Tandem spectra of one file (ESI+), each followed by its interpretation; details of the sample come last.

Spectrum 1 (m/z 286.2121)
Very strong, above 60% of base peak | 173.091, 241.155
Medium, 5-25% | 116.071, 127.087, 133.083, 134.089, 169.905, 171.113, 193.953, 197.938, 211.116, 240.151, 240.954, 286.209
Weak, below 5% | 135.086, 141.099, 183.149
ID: Losses from the precursor: C2H7N to 241.155. Fragments with one fitting formula: 116.071 C5H10NO2+. Candidate ion formulas, none certain: C14H28N3O3+, score 0.22. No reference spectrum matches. Eluted at 10.1 min.

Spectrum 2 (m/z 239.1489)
Very strong, above 60% of base peak | 239.147 [precursor]
Strong, 25-60% | 89.060 [C4H9O2+ (*CCOCCO)], 133.086 [C6H13O3+ (*CCOCCOCCO)]
Medium, 5-25% | 177.110, 195.122 [C8H19O5+]
Weak, below 5% | 151.096 [C6H15O4+ (*OCCOCCOCCO)]
ID: Likely pentaethylene glycol, OCCOCCOCCOCCOCCO (C10H22O6, [M+H]+). Class: Organooxygen compounds. Eluted at 10.2 min.
Candidates for C10H22O6 [M+H]+, with the chance of each: pentaethylene glycol, OCCOCCOCCOCCOCCO: 0.89; other: 0.11

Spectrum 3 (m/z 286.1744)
Very strong, above 60% of base peak | 173.090, 241.154 [C12H21N2O3+]
Strong, 25-60% | 116.069, 286.172
Medium, 5-25% | 171.109, 197.936, 198.135, 211.102, 240.147, 240.161, 240.956
Weak, below 5% | 86.100, 127.095, 241.971
ID: C13H24N3O4+; most likely C13H23N3O4 as [M+H]+. No structure assigned. A better scan would help confirm this. Eluted at 10.2 min.
Candidates for C13H23N3O4 [M+H]+, with the chance of each: CC(C)CC(N)C(=O)NCC(=O)N1CCCC1C(=O)O: 0.24; Ile-Gly-Pro, CCC(C)C(N)C(=O)NCC(=O)N1CCCC1C(=O)O: 0.14; Ile-Pro-Gly, CCC(C)C(N)C(=O)N1CCCC1C(=O)NCC(=O)O: 0.05; Leu-Pro-Gly, CC(C)CC(N)C(=O)N1CCCC1C(=O)NCC(=O)O: 0.04; other: 0.53

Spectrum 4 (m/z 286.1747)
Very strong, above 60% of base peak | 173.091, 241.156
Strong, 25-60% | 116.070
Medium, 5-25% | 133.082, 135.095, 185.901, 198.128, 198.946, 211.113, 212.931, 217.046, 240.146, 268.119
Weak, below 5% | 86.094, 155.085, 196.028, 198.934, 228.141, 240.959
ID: Fragments with one fitting formula: 116.070 C5H10NO2+. Candidate ion formulas, none certain: C13H24N3O4+, score 0.18. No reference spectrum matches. Eluted at 10.2 min.

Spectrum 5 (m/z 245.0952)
Very strong, above 60% of base peak | 197.091 [C9H13N2O3+]
Strong, 25-60% | 245.096 [precursor]
Medium, 5-25% | 86.098 [C5H12N+], 157.033 [C7H9O2S+]
ID: C10H17N2O3S+; most likely C10H16N2O3S as [M+H]+. No structure assigned. Class: Carboxylic acids and derivatives. A better scan would help confirm this. Eluted at 10.3 min.
Candidates for C10H16N2O3S [M+H]+, with the chance of each: CSCCC1NC(=O)C2CC(O)CN2C1=O: 0.39; CSCCC1N=C(O)C2CCC(O)N2C1=O (in silico): 0.06; CSCCC1NC(=O)C2C(O)CCN2C1=O (in silico): 0.03; other: 0.52

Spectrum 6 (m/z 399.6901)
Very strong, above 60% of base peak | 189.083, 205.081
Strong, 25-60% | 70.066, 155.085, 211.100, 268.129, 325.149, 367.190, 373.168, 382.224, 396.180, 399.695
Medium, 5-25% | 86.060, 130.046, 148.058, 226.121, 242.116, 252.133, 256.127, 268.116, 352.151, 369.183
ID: Fragments with one fitting formula: 86.060 C4H8NO+, 70.066 C4H8N+. Often a marker: 70.066 (proline immonium); isomers are possible. No formula scored well. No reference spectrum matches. Eluted at 10.3 min.

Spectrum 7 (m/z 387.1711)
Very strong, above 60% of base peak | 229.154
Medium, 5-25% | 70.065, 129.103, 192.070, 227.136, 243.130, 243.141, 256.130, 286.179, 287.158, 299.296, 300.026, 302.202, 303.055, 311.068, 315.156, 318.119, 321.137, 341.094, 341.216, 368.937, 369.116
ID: Fragments with one fitting formula: 129.103 C6H13N2O+, 70.065 C4H8N+. No formula scored well. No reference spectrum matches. Eluted at 10.6 min.

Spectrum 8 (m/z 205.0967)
Very strong, above 60% of base peak | 205.097 [precursor]
Medium, 5-25% | 120.080 [C8H10N+], 132.081 [C9H10N+], 160.075 [C10H10NO+], 177.101
Weak, below 5% | 131.050 [C9H7O+], 148.076 [C9H10NO+], 149.022, 188.071 [C11H10NO2+]
ID: C11H13N2O2+; most likely C11H12N2O2 as [M+H]+. No structure assigned. Eluted at 10.6 min.
Candidates for C11H12N2O2 [M+H]+, with the chance of each: O=C1CNC(=O)C(Cc2ccccc2)N1: 0.08; N-(2-oxo-4-phenylpyrrolidin-3-yl)formamide, O=CNC1C(=O)NCC1c1ccccc1: 0.03; other: 0.89

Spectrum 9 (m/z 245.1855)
Very strong, above 60% of base peak | 245.185 [precursor]
Strong, 25-60% | 86.097 [C5H12N+]
Weak, below 5% | 132.105, 181.096, 199.178
ID: C12H25N2O3+; most likely C12H24N2O3 as [M+H]+. No structure assigned. Class: Carboxylic acids and derivatives. A better scan would help confirm this. Eluted at 10.7 min.

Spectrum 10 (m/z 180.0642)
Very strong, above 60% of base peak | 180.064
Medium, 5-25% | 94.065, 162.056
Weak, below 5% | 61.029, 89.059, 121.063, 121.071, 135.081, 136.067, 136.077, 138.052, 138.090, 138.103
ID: Losses from the precursor: C3H2O3 to 94.065. Fragments with one fitting formula: 89.059 C4H9O2+, 61.029 C2H5O2+. No formula scored well. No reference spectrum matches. Eluted at 10.7 min.

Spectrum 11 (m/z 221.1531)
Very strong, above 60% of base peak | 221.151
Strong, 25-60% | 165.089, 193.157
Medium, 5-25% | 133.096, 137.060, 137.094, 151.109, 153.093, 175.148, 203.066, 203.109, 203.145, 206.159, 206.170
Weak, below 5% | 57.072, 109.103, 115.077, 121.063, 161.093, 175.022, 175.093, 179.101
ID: Losses from the precursor: CH2O2 to 175.148. No formula scored well. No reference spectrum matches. Eluted at 10.8 min.

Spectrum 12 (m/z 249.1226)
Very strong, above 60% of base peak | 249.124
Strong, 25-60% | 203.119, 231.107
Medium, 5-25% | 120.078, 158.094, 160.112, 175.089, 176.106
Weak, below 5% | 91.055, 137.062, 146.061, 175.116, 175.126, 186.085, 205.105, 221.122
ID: Probably not a sample metabolite as such: calcium adduct ion, CaC9H23NO4+. Eluted at 10.9 min.

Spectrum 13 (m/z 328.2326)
Very strong, above 60% of base peak | 283.174 [C12H27O7+]
Strong, 25-60% | 328.231 [precursor]
Medium, 5-25% | 133.085 [C6H13O3+], 177.112 [C8H17O4+]
ID: [M+NH4]+ of C14H30O7; best candidate, uncertain: CCOCCOCCOCCOCCOCCOCCO. Class: Organooxygen compounds. Eluted at 10.9 min.
Candidates for C14H30O7 [M+NH4]+, with the chance of each: CCOCCOCCOCCOCCOCCOCCO: 0.60; other: 0.40

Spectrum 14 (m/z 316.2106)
Very strong, above 60% of base peak | 216.122 [C10H18NO4+], 316.211 [precursor]
Medium, 5-25% | 159.065 [C7H11O4+], 176.092 [C7H14NO4+]
Weak, below 5% | 260.150 [C12H22NO5+]
ID: [M+H]+ of C16H29NO5; best candidate, uncertain: COC(=O)CCC(=O)OCCN1C(C)(C)CC(O)CC1(C)C. Eluted at 11.1 min.
Candidates for C16H29NO5 [M+H]+, with the chance of each: COC(=O)CCC(=O)OCCN1C(C)(C)CC(O)CC1(C)C: 0.65; C=C(CC(=O)OC)OOCCN1C(C)(C)CC(O)CC1(C)C: 0.06; COC(=O)CCC(=O)OCCN1C(C)(C)CCC(O)C1(C)C: 0.03; other: 0.26

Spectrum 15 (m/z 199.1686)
Very strong, above 60% of base peak | 111.116 [C8H15+]
Strong, 25-60% | 69.070 [C5H9+], 199.165
Medium, 5-25% | 136.119, 140.964, 153.137, 157.970, 171.072, 181.090, 181.112
Weak, below 5% | 71.052, 83.088, 112.013, 141.040, 153.055, 181.167
ID: Ion formula C12H23O2+; adduct and structure open. A better scan would help confirm this. Eluted at 11.2 min.

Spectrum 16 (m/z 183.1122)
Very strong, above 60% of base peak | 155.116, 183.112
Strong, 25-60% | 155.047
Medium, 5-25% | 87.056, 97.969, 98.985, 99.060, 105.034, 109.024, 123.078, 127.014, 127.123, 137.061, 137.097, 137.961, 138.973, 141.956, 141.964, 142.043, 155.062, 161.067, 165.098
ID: Tentative composition C9H15N2O2+. This spectrum alone may not be enough to confirm it. Eluted at 11.5 min.

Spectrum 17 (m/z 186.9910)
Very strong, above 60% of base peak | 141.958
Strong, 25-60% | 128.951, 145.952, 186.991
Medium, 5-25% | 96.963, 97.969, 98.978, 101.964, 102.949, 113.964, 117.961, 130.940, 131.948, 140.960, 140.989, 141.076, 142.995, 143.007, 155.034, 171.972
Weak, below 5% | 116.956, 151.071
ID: Reads as inorganic or metal-containing ion. Eluted at 11.5 min.

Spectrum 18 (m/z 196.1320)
Very strong, above 60% of base peak | 196.132 [precursor]
Strong, 25-60% | 178.122 [C11H16NO+]
Medium, 5-25% | 122.060 [C7H8NO+]
ID: Ion formula C11H18NO2+; adduct and structure open. A better scan would help confirm this. Eluted at 11.6 min.

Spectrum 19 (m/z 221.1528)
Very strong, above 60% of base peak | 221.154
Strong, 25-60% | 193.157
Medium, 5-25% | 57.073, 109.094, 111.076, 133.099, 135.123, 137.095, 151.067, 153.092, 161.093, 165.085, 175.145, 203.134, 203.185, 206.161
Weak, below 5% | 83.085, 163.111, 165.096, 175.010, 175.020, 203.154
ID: Tentative composition C14H21O2+. This spectrum alone may not be enough to confirm it. Eluted at 11.6 min.

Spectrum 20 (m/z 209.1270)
Very strong, above 60% of base peak | 181.133 [C10H17N2O+]
Strong, 25-60% | 209.129 [precursor]
Medium, 5-25% | 86.097 [C5H12N+], 153.137, 163.031, 163.043, 167.069
Weak, below 5% | 164.071 [C9H10NO2+]
ID: Tentative composition C11H17N2O2+. Eluted at 11.7 min.

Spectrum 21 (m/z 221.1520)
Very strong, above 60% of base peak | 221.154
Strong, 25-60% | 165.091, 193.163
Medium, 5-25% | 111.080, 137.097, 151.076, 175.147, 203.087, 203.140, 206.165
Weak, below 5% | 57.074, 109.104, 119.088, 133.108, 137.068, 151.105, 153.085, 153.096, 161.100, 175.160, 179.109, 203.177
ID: Losses from the precursor: CH2O2 to 175.147, C4H8 to 165.091. No formula scored well. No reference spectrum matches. Eluted at 11.7 min.

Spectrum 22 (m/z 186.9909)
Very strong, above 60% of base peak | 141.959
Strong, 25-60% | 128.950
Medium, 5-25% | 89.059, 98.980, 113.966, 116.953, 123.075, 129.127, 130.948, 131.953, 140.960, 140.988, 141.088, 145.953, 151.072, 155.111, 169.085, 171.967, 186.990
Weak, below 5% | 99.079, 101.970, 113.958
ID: Reads as inorganic or metal-containing ion. Eluted at 11.8 min.

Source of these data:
MS platform: TripleTOF 5600
Sample: run type: pooled QC; method: TripleTOF 5600+ positive, Phenyl-Hexyl nanoLC
Dataset: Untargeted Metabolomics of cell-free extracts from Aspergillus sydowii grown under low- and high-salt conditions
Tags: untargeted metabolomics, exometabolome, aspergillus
